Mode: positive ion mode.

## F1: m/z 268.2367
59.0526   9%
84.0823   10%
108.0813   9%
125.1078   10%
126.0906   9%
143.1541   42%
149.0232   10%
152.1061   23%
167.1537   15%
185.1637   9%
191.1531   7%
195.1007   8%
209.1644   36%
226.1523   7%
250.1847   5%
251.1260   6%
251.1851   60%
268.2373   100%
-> Low-mass fragments fit 167.1537 C10H19N2+, 143.1541 C8H19N2+. Elutes at 12.9 min.

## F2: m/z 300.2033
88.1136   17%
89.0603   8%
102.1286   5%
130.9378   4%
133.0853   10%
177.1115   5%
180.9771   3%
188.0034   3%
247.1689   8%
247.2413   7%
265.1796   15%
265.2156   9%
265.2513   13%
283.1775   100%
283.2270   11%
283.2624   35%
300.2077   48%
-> Composition C12H30NO7+; not identified further. Elutes at 13.0 min.

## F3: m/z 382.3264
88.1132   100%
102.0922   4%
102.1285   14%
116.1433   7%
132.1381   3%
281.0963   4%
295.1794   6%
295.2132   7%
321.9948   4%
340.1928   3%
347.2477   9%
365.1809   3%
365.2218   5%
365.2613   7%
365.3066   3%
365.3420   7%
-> Low-mass fragments fit 116.1433 C7H18N+, 102.1285 C6H16N+. Elutes at 12.9 min.

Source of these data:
Species: Homo sapiens
Sample: genotype: ACADM knockdown (shACADM4); material: cultured cells; strain: GSC 8-11
Data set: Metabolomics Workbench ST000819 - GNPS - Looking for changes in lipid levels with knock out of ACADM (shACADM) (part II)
